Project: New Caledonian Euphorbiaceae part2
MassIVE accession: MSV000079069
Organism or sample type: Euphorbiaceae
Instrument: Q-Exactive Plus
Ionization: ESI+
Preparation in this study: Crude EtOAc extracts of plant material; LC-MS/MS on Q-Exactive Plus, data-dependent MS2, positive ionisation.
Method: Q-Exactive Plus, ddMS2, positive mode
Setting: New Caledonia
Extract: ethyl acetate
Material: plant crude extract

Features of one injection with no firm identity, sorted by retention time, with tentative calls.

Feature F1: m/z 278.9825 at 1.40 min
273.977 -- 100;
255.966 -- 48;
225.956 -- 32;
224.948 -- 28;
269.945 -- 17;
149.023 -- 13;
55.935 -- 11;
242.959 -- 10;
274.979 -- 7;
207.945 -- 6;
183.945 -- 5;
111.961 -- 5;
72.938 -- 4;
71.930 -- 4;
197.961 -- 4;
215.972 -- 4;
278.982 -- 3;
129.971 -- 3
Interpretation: Reads as inorganic or metal-containing ion.

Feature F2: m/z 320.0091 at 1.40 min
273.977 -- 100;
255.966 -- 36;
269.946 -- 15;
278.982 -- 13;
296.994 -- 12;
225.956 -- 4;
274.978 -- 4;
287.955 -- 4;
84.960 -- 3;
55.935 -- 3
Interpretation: Reads as inorganic or metal-containing ion.

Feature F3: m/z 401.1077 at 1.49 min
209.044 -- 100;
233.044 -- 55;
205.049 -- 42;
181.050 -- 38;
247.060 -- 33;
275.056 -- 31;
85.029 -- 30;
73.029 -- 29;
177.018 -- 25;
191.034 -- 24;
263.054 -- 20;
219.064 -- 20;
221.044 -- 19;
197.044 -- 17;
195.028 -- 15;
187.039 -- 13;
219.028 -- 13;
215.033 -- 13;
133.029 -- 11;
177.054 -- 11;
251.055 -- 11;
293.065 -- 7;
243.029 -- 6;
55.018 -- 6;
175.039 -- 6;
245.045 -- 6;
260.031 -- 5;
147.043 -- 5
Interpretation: Low-mass fragments fit 85.029 C4H5O2+, 73.029 C3H5O2+.

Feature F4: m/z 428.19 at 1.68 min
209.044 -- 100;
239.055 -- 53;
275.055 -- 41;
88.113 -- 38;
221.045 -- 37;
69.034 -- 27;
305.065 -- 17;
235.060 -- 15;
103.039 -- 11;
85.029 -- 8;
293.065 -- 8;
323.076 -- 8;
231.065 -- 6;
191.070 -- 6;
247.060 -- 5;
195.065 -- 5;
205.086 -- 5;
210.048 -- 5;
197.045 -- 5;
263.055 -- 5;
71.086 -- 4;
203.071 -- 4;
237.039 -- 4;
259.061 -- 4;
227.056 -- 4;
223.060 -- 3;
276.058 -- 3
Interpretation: Low-mass fragments fit 103.039 C4H7O3+, 88.113 C5H14N+, 85.029 C4H5O2+, 69.034 C4H5O+.

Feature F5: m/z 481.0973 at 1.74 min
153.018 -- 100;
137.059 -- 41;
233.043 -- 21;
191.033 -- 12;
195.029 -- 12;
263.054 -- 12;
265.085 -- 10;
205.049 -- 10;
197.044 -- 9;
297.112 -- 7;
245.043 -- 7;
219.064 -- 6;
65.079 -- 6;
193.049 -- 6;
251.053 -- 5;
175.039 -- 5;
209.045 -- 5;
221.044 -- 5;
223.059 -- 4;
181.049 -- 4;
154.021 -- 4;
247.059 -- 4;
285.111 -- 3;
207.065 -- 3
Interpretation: Unknown.

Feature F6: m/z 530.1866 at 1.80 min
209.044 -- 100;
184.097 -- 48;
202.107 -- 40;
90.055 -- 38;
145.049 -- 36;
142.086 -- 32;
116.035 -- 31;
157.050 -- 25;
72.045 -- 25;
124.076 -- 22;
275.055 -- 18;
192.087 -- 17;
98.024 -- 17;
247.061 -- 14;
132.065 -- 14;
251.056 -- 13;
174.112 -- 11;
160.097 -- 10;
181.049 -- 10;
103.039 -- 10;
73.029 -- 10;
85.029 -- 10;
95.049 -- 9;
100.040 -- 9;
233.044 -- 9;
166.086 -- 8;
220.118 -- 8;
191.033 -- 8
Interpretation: Low-mass fragments fit 174.112 C8H16NO3+, 160.097 C7H14NO3+, 157.050 C7H9O4+, 142.086 C7H12NO2+, 124.076 C7H10NO+, 116.035 C4H6NO3+, 103.039 C4H7O3+, 100.040 C4H6NO2+, 98.024 C4H4NO2+, 95.049 C6H7O+, 90.055 C3H8NO2+, 85.029 C4H5O2+, 73.029 C3H5O2+, 72.045 C3H6NO+.

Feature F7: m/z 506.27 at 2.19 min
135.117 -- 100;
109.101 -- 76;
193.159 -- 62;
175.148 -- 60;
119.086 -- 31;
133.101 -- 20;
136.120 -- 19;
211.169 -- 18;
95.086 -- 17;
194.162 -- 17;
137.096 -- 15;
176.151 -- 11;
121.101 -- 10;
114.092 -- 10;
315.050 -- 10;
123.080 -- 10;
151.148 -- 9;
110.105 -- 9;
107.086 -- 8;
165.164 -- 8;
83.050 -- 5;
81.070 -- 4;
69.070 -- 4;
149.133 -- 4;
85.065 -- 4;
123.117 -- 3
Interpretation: Low-mass fragments fit 165.164 C12H21+, 151.148 C11H19+, 137.096 C9H13O+, 135.117 C10H15+, 133.101 C10H13+, 123.080 C8H11O+, 121.101 C9H13+, 119.086 C9H11+, 114.092 C6H12NO+, 109.101 C8H13+, 107.086 C8H11+, 95.086 C7H11+.

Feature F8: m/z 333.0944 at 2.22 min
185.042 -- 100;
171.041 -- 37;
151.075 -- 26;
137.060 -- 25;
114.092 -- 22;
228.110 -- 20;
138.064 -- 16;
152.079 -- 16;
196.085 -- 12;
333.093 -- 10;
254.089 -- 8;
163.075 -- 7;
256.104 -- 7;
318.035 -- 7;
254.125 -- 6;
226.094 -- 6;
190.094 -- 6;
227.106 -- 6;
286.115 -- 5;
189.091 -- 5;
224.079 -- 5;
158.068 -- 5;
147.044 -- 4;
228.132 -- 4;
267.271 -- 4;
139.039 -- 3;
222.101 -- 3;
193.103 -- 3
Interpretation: Low-mass fragments fit 137.060 C8H9O2+, 114.092 C6H12NO+.

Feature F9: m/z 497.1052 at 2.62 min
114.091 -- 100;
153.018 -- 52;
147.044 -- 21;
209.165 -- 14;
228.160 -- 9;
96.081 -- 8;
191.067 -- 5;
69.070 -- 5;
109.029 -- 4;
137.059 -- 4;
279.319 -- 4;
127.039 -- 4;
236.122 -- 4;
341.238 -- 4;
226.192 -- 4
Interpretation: Low-mass fragments fit 114.091 C6H12NO+, 96.081 C6H10N+.

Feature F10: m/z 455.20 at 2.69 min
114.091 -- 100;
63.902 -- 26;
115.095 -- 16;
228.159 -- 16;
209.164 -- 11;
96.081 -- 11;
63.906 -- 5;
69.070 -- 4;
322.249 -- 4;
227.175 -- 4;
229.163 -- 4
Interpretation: Low-mass fragments fit 114.091 C6H12NO+, 96.081 C6H10N+.

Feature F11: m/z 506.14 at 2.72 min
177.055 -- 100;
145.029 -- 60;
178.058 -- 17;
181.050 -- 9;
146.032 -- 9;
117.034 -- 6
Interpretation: Unassigned.

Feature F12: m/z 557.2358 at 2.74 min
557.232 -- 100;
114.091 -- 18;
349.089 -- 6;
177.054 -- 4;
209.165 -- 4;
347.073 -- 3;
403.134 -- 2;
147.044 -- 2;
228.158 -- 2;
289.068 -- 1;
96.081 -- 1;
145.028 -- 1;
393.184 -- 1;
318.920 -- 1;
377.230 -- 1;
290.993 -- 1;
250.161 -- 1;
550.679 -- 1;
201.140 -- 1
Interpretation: Low-mass fragments fit 114.091 C6H12NO+, 96.081 C6H10N+.

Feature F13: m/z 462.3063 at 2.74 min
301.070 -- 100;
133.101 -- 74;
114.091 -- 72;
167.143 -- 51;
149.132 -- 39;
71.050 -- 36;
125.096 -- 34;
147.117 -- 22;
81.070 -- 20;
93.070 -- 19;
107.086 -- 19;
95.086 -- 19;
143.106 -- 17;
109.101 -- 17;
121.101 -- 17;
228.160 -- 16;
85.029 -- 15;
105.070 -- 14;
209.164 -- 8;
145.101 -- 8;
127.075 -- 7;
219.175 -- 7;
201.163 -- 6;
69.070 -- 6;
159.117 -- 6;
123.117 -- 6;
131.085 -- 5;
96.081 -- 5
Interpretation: Low-mass fragments fit 167.143 C11H19O+, 159.117 C12H15+, 149.132 C11H17+, 147.117 C11H15+, 143.106 C8H15O2+, 133.101 C10H13+, 131.085 C10H11+, 127.075 C7H11O2+, 125.096 C8H13O+, 123.117 C9H15+, 121.101 C9H13+, 114.091 C6H12NO+, 109.101 C8H13+, 107.086 C8H11+, 105.070 C8H9+, 95.086 C7H11+, 93.070 C7H9+, 85.029 C4H5O2+, 81.070 C6H9+, 71.050 C4H7O+, 69.070 C5H9+.

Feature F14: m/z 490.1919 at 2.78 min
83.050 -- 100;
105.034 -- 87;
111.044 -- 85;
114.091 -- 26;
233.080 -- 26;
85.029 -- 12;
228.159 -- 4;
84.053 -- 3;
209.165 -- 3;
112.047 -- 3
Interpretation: Low-mass fragments fit 114.091 C6H12NO+, 111.044 C6H7O2+, 85.029 C4H5O2+, 83.050 C5H7O+.

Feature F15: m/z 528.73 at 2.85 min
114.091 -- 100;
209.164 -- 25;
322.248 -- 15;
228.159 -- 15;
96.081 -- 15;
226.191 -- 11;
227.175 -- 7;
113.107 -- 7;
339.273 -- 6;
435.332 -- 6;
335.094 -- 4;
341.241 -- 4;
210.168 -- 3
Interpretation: Low-mass fragments fit 114.091 C6H12NO+, 113.107 C6H13N2+, 96.081 C6H10N+.

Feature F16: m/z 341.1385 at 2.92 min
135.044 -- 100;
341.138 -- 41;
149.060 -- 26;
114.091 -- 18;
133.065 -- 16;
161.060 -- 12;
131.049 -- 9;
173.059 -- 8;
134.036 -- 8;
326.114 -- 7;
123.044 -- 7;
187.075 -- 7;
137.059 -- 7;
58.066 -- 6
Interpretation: Low-mass fragments fit 123.044 C7H7O2+, 114.091 C6H12NO+, 58.066 C3H8N+.

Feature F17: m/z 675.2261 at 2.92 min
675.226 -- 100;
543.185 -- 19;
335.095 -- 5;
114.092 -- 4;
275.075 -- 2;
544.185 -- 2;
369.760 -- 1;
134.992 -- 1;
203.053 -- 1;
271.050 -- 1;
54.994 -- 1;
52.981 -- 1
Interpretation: Low-mass fragments fit 114.092 C6H12NO+.

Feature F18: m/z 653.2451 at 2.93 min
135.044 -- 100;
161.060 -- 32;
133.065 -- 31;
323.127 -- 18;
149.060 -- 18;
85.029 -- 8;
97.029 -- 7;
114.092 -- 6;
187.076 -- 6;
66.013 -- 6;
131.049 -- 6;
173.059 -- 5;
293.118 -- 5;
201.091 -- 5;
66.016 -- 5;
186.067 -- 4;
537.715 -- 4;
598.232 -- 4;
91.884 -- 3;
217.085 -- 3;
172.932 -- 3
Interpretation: Low-mass fragments fit 114.092 C6H12NO+, 97.029 C5H5O2+, 85.029 C4H5O2+.

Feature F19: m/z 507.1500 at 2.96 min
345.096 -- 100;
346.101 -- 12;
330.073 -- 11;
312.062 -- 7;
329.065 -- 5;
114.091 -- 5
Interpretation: No annotation.
